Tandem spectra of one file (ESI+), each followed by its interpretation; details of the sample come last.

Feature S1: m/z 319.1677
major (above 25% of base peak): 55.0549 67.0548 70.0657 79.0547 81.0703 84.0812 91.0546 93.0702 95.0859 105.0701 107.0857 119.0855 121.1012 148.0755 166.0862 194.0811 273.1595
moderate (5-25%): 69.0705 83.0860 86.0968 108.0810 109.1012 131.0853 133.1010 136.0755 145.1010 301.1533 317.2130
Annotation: Tentative formulas, best first: C14H27N2O4S+ (score 0.10, explains 86%). By mass alone: 145.1010 C11H13+, 133.1010 C10H13+, 131.0853 C10H11+, 121.1012 C9H13+, 119.0855 C9H11+, 109.1012 C8H13+, 108.0810 C7H10N+, 107.0857 C8H11+, 105.0701 C8H9+, 95.0859 C7H11+, 93.0702 C7H9+, 91.0546 C7H7+, 86.0968 C5H12N+, 84.0812 C5H10N+, 83.0860 C6H11+, 81.0703 C6H9+, 79.0547 C6H7+, 70.0657 C4H8N+, 69.0705 C5H9+, 67.0548 C5H7+, 55.0549 C4H7+. Possible markers: 91.0546 (benzyl or tropylium), 86.0968 (leucine or isoleucine immonium), 84.0812 (lysine or pipecolate immonium). Elutes at 148 s.

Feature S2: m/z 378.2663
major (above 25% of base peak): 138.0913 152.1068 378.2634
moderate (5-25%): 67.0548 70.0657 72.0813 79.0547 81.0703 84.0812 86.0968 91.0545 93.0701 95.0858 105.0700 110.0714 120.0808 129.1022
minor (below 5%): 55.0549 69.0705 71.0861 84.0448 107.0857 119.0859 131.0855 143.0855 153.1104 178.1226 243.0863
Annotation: Ion formula probably C22H36NO4+. (p = 0.74). Elutes at 150 s.
Annotated peaks: 378.2634 C22H36NO4+ precursor; 178.1226 C11H16NO+; 152.1068 C9H14NO+; 143.0855 C11H11+; 138.0913 C8H12NO+; 131.0855 C10H11+; 120.0808 C8H10N+; 119.0859 C9H11+; 107.0857 C8H11+; 105.0700 C8H9+; 95.0858 C7H11+; 93.0701 C7H9+; 91.0545 C7H7+; 86.0968 C5H12N+; 84.0812 C5H10N+; 84.0448 C4H6NO+; 81.0703 C6H9+; 79.0547 C6H7+; 72.0813 C4H10N+; 71.0861 C5H11+; 70.0657 C4H8N+; 69.0705 C5H9+; 67.0548 C5H7+; 55.0549 C4H7+

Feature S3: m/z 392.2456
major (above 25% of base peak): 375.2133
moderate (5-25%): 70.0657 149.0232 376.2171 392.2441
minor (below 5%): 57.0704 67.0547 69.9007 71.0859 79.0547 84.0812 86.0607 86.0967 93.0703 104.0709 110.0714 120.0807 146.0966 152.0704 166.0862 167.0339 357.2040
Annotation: Ion formula probably C22H34NO5+. Elutes at 150 s.

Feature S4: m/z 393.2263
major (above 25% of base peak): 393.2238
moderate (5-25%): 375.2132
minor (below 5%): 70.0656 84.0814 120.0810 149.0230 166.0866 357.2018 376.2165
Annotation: [M+Na]+ of C20H34O6; best candidate, uncertain: 6-keto-PGF1a, CCCCCC(O)C=CC1C(O)CC(O)C1CC(=O)CCCCC(=O)O. A better scan would help confirm this. (p = 0.65). Elutes at 150 s.
Annotated peaks: 393.2238 C20H34NaO6+ precursor; 375.2132 C20H32NaO5+ (H2O lost); 149.0230 C8H5O3+
Possible structures for C20H34O6 [M+Na]+ (probability): 6-keto-PGF1a, CCCCCC(O)C=CC1C(O)CC(O)C1CC(=O)CCCCC(=O)O 0.65; grayanotoxin III, CC1(O)CC23CC(O)C4(O)C(CC(O)C4(C)C)C(C)(O)C2CCC1C3O 0.05; CC1(O)CC23CC1CCC2C(C)(O)C1CC(O)C(C)(C)C1(O)C(O)C3O 0.04; Kalmanol, CC1(O)CC2(O)CC(O)C3(O)C(CC(O)C3(C)C)C(C)(O)C3CCC1C32 0.03; none of these 0.23

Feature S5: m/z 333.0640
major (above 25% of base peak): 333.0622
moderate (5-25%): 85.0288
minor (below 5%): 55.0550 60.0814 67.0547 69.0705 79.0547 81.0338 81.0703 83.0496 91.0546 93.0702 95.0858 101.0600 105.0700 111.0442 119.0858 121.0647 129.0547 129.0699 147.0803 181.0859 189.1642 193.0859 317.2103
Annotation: Tentative formulas, best first: C13H17O8S+ (score 0.31, explains 88%); C16H14ClN2O4+ (score 0.15, explains 92%). By mass alone: 119.0858 C9H11+, 105.0700 C8H9+, 101.0600 C5H9O2+, 93.0702 C7H9+, 91.0546 C7H7+, 85.0288 C4H5O2+, 83.0496 C5H7O+, 81.0703 C6H9+, 81.0338 C5H5O+, 79.0547 C6H7+, 69.0705 C5H9+, 60.0814 C3H10N+, 55.0550 C4H7+. Possible markers: 85.0288 (the acylcarnitine marker). Elutes at 150 s.

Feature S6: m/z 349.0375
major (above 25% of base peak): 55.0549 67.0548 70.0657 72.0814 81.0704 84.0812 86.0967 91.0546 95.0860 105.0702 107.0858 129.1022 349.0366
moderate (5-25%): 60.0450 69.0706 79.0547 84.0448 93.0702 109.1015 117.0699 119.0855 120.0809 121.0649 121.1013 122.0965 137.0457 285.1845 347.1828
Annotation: Likely Sulfadimethoxine, COc1cc(NS(=O)(=O)c2ccc(N)cc2)nc(OC)n1 (C12H14N4O4S, [M+K]+). A better scan would help confirm this. (p = 0.77). Elutes at 151 s.
Annotated peaks: 349.0366 C12H14KN4O4S+ precursor; 137.0457 C5H5N4O+; 122.0965 C8H12N+; 121.1013 C9H13+; 121.0649 C8H9O+; 120.0809 C8H10N+; 119.0855 C9H11+; 117.0699 C9H9+; 109.1015 C8H13+; 107.0858 C8H11+; 105.0702 C8H9+; 95.0860 C7H11+; 93.0702 C7H9+; 91.0546 C7H7+; 84.0812 C5H10N+; 84.0448 C4H6NO+; 81.0704 C6H9+; 79.0547 C6H7+; 72.0814 C4H10N+; 70.0657 C4H8N+; 69.0706 C5H9+; 67.0548 C5H7+; 60.0450 C2H6NO+; 55.0549 C4H7+
Possible structures for C12H14N4O4S [M+K]+ (probability): Sulfadimethoxine, COc1cc(NS(=O)(=O)c2ccc(N)cc2)nc(OC)n1 0.77; none of these 0.23

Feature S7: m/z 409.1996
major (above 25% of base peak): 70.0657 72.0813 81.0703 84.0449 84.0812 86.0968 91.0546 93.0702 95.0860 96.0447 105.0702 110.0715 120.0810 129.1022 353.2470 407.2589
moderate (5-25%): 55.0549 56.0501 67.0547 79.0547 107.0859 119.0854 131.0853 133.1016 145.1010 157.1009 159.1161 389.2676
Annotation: By mass alone: 157.1009 C12H13+, 145.1010 C11H13+, 133.1016 C10H13+, 131.0853 C10H11+, 120.0810 C8H10N+, 119.0854 C9H11+, 110.0715 C5H8N3+, 107.0859 C8H11+, 105.0702 C8H9+, 96.0447 C5H6NO+, 95.0860 C7H11+, 93.0702 C7H9+, 91.0546 C7H7+, 86.0968 C5H12N+, 84.0812 C5H10N+, 84.0449 C4H6NO+, 81.0703 C6H9+, 79.0547 C6H7+, 72.0813 C4H10N+, 70.0657 C4H8N+, 67.0547 C5H7+, 56.0501 C3H6N+, 55.0549 C4H7+. Possible markers: 120.0810 (phenylalanine immonium), 110.0715 (histidine immonium), 91.0546 (benzyl or tropylium). Elutes at 151 s.

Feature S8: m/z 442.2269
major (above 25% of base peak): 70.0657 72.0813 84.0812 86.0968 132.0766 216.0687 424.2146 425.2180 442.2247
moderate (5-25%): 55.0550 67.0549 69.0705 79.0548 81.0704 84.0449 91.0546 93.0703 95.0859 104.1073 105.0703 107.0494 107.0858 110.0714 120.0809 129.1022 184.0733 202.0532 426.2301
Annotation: By mass alone: 120.0809 C8H10N+, 110.0714 C5H8N3+, 107.0858 C8H11+, 107.0494 C7H7O+, 105.0703 C8H9+, 104.1073 C5H14NO+, 95.0859 C7H11+, 93.0703 C7H9+, 91.0546 C7H7+, 86.0968 C5H12N+, 84.0812 C5H10N+, 84.0449 C4H6NO+, 81.0704 C6H9+, 79.0548 C6H7+, 72.0813 C4H10N+, 70.0657 C4H8N+, 69.0705 C5H9+, 67.0549 C5H7+, 55.0550 C4H7+. Possible markers: 120.0809 (phenylalanine immonium), 110.0714 (histidine immonium), 104.1073 (choline). Elutes at 151 s.

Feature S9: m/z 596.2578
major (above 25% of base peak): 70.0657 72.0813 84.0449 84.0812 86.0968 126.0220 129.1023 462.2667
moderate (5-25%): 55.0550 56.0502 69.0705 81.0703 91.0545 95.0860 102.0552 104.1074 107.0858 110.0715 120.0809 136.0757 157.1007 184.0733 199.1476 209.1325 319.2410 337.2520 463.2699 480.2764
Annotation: Ion formula probably C26H46NO10S2+. This ion alone may not settle the call. (p = 0.58). Elutes at 152 s.
Annotated peaks: 337.2520 C24H33O+; 209.1325 C16H17+; 199.1476 C15H19+; 184.0733 C9H12O4+•; 157.1007 C12H13+; 136.0757 C8H10NO+; 126.0220 C2H8NO3S+; 120.0809 C8H10N+; 107.0858 C8H11+; 104.1074 C5H14NO+; 102.0552 C4H8NO2+; 95.0860 C7H11+; 91.0545 C7H7+; 86.0968 C5H12N+; 84.0812 C5H10N+; 84.0449 C4H6NO+; 81.0703 C6H9+; 72.0813 C4H10N+; 70.0657 C4H8N+; 69.0705 C5H9+; 56.0502 C3H6N+; 55.0550 C4H7+

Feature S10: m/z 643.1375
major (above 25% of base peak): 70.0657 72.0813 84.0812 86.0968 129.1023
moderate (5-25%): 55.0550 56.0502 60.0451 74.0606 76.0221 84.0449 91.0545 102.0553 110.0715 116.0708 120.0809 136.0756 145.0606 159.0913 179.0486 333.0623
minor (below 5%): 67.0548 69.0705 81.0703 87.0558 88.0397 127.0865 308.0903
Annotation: By mass alone: 159.0913 C10H11N2+, 145.0606 C5H9N2O3+, 120.0809 C8H10N+, 116.0708 C5H10NO2+, 110.0715 C5H8N3+, 102.0553 C4H8NO2+, 91.0545 C7H7+, 86.0968 C5H12N+, 84.0812 C5H10N+, 84.0449 C4H6NO+, 74.0606 C3H8NO+, 72.0813 C4H10N+, 70.0657 C4H8N+, 60.0451 C2H6NO+, 56.0502 C3H6N+, 55.0550 C4H7+. Possible markers: 120.0809 (phenylalanine immonium), 110.0715 (histidine immonium), 86.0968 (leucine or isoleucine immonium). Elutes at 152 s.

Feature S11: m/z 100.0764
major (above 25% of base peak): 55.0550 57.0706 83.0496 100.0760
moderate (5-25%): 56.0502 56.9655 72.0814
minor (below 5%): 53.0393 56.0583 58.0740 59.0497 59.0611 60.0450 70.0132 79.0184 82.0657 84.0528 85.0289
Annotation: C5H10NO+; most likely C5H9NO as [M+H]+. No structure assigned. (p = 0.79). Elutes at 152 s.
Annotated peaks: 100.0760 C5H10NO+ precursor; 83.0496 C5H7O+ (NH3 lost); 82.0657 C5H8N+ (H2O lost); 72.0814 C4H10N+ (CO lost); 57.0706 C4H9+ (HNCO lost); 56.0502 C3H6N+ (C2H4O lost); 55.0550 C4H7+ (CH3NO lost)
Possible structures for C5H9NO [M+H]+ (probability): 2-methylbut-2-enamide, CC=C(C)C(N)=O 0.18; none of these 0.82

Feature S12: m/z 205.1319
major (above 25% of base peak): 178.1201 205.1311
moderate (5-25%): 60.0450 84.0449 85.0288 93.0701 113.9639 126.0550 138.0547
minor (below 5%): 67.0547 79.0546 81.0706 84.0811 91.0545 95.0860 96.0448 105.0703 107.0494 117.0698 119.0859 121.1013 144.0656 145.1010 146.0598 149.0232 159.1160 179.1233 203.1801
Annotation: Ion formula C10H18N2NaO+; adduct and structure open. A better scan would help confirm this. (p = 0.92). Elutes at 153 s.
Annotated peaks: 205.1311 C10H18N2NaO+ precursor; 178.1201 C9H17NNaO+ (HCN lost); 119.0859 C9H11+ (CH7N2NaO lost); 105.0703 C8H9+; 95.0860 C7H11+; 93.0701 C7H9+; 91.0545 C7H7+; 84.0449 C4H6NO+; 81.0706 C6H9+; 79.0546 C6H7+; 67.0547 C5H7+; 60.0450 C2H6NO+

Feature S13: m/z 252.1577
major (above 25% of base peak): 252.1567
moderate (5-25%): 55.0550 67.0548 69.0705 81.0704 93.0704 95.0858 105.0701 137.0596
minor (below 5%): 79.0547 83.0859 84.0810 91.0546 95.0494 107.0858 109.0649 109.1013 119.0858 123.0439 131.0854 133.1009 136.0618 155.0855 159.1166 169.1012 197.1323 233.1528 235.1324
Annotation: Ion formula probably C12H23NNaO3+. This ion alone may not settle the call. (p = 0.83). Elutes at 153 s.
Annotated peaks: 252.1567 C12H23NNaO3+ precursor; 159.1166 C12H15+ (H8NNaO3 lost); 137.0596 C8H9O2+; 133.1009 C10H13+; 131.0854 C10H11+; 123.0439 C7H7O2+; 119.0858 C9H11+; 109.1013 C8H13+; 109.0649 C7H9O+; 107.0858 C8H11+; 105.0701 C8H9+; 95.0858 C7H11+; 95.0494 C6H7O+; 93.0704 C7H9+; 91.0546 C7H7+; 84.0810 C5H10N+; 83.0859 C6H11+; 81.0704 C6H9+; 79.0547 C6H7+; 69.0705 C5H9+; 67.0548 C5H7+; 55.0550 C4H7+

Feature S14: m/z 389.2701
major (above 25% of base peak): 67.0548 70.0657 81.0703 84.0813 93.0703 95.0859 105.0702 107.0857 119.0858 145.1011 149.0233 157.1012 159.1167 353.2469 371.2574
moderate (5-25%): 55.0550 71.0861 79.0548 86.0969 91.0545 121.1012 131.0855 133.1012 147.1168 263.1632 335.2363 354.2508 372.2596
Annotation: By mass alone: 159.1167 C12H15+, 157.1012 C12H13+, 147.1168 C11H15+, 145.1011 C11H13+, 133.1012 C10H13+, 131.0855 C10H11+, 121.1012 C9H13+, 119.0858 C9H11+, 107.0857 C8H11+, 105.0702 C8H9+, 95.0859 C7H11+, 93.0703 C7H9+, 91.0545 C7H7+, 86.0969 C5H12N+, 84.0813 C5H10N+, 81.0703 C6H9+, 79.0548 C6H7+, 71.0861 C5H11+, 70.0657 C4H8N+, 67.0548 C5H7+, 55.0550 C4H7+. Possible markers: 91.0545 (benzyl or tropylium), 86.0969 (leucine or isoleucine immonium), 84.0813 (lysine or pipecolate immonium). Elutes at 153 s.

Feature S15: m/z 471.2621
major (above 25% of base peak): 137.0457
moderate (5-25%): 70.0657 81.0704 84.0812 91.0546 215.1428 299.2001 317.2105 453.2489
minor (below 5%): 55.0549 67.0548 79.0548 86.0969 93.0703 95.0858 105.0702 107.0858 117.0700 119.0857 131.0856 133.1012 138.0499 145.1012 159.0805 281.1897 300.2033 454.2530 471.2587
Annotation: Tentative formulas, best first: C28H36N2NaO3+ (score 0.17, explains 90%). By mass alone: 91.0546 C7H7+, 84.0812 C5H10N+, 81.0704 C6H9+, 70.0657 C4H8N+. Elutes at 153 s.

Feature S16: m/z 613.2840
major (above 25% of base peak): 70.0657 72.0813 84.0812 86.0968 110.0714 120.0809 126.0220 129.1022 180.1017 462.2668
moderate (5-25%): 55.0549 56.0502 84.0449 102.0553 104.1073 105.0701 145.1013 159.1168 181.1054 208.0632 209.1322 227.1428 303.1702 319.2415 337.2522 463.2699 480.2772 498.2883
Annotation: Tentatively 3-Sulfocholyltaurine, CC(CCC(=O)NCCS(=O)(=O)O)C1CCC2C3C(O)CC4CC(OS(=O)(=O)O)CCC4(C)C3CC(O)C12C or a related isomer (C26H45NO10S2, [M+NH4]+). A better scan would help confirm this. (p = 0.52). Elutes at 153 s.
Annotated peaks: 303.1702 C17H23N2O3+; 227.1428 C16H19O+; 180.1017 C10H14NO2+; 159.1168 C12H15+; 145.1013 C11H13+; 129.1022 C6H13N2O+; 126.0220 C2H8NO3S+; 120.0809 C8H10N+; 105.0701 C8H9+; 104.1073 C5H14NO+; 102.0553 C4H8NO2+; 86.0968 C5H12N+; 84.0812 C5H10N+; 84.0449 C4H6NO+; 72.0813 C4H10N+; 70.0657 C4H8N+; 56.0502 C3H6N+; 55.0549 C4H7+
Possible structures for C26H45NO10S2 [M+NH4]+ (probability): 3-Sulfocholyltaurine, CC(CCC(=O)NCCS(=O)(=O)O)C1CCC2C3C(O)CC4CC(OS(=O)(=O)O)CCC4(C)C3CC(O)C12C 0.13; CC(CCC(=O)NCCS(=O)(=O)O)C1CCC2C3C(OS(=O)(=O)O)CC4CC(O)CCC4(C)C3CC(O)C12C 0.06; CC(CCC(=O)NCCS(=O)(=O)O)C1CCC2C3C(OS(=O)(=O)O)C(O)C4CC(O)CCC4(C)C3CCC12C 0.04; none of these 0.77

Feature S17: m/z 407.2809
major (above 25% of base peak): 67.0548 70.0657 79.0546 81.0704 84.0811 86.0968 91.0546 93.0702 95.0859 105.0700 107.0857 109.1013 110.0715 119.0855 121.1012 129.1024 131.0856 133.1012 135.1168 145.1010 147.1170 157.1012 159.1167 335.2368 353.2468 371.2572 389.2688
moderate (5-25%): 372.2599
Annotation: By mass alone: 159.1167 C12H15+, 157.1012 C12H13+, 147.1170 C11H15+, 145.1010 C11H13+, 135.1168 C10H15+, 133.1012 C10H13+, 131.0856 C10H11+, 121.1012 C9H13+, 119.0855 C9H11+, 110.0715 C5H8N3+, 109.1013 C8H13+, 107.0857 C8H11+, 105.0700 C8H9+, 95.0859 C7H11+, 93.0702 C7H9+, 91.0546 C7H7+, 86.0968 C5H12N+, 84.0811 C5H10N+, 81.0704 C6H9+, 79.0546 C6H7+, 70.0657 C4H8N+, 67.0548 C5H7+. Possible markers: 110.0715 (histidine immonium), 91.0546 (benzyl or tropylium), 86.0968 (leucine or isoleucine immonium). Elutes at 154 s.

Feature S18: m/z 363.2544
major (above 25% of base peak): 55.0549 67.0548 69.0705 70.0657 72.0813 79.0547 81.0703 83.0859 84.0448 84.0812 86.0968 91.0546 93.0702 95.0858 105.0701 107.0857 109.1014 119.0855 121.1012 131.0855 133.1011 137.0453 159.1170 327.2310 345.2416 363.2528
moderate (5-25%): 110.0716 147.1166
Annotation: Tentative formulas, best first: C23H31N4+ (score 0.19, explains 87%). By mass alone: 159.1170 C12H15+, 147.1166 C11H15+, 133.1011 C10H13+, 131.0855 C10H11+, 121.1012 C9H13+, 119.0855 C9H11+, 110.0716 C5H8N3+, 109.1014 C8H13+, 107.0857 C8H11+, 105.0701 C8H9+, 95.0858 C7H11+, 93.0702 C7H9+, 91.0546 C7H7+, 86.0968 C5H12N+, 84.0812 C5H10N+, 84.0448 C4H6NO+, 83.0859 C6H11+, 81.0703 C6H9+, 79.0547 C6H7+, 72.0813 C4H10N+, 70.0657 C4H8N+, 69.0705 C5H9+, 67.0548 C5H7+, 55.0549 C4H7+. Possible markers: 110.0716 (histidine immonium), 91.0546 (benzyl or tropylium), 86.0968 (leucine or isoleucine immonium). Elutes at 154 s.

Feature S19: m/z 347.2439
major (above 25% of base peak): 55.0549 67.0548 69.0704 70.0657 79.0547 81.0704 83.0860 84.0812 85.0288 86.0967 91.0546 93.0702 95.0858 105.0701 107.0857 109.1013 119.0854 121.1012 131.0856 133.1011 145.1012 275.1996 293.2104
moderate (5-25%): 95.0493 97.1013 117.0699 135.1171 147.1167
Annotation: Tentative formulas, best first: C19H31N4O2+ (score 0.33, explains 100%). By mass alone: 147.1167 C11H15+, 145.1012 C11H13+, 135.1171 C10H15+, 133.1011 C10H13+, 131.0856 C10H11+, 121.1012 C9H13+, 119.0854 C9H11+, 117.0699 C9H9+, 109.1013 C8H13+, 107.0857 C8H11+, 105.0701 C8H9+, 97.1013 C7H13+, 95.0858 C7H11+, 95.0493 C6H7O+, 93.0702 C7H9+, 91.0546 C7H7+, 86.0967 C5H12N+, 85.0288 C4H5O2+, 84.0812 C5H10N+, 83.0860 C6H11+, 81.0704 C6H9+, 79.0547 C6H7+, 70.0657 C4H8N+, 69.0704 C5H9+, 67.0548 C5H7+, 55.0549 C4H7+. Possible markers: 91.0546 (benzyl or tropylium), 86.0967 (leucine or isoleucine immonium), 84.0812 (lysine or pipecolate immonium). Elutes at 155 s.

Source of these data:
Sample origin: Mus musculus
MS platform: Q Exactive Plus
Time: 10 days of treatment
Health: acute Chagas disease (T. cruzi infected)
Material: large intestine tissue
Treatment: vehicle
Intestine segment position: B
Study: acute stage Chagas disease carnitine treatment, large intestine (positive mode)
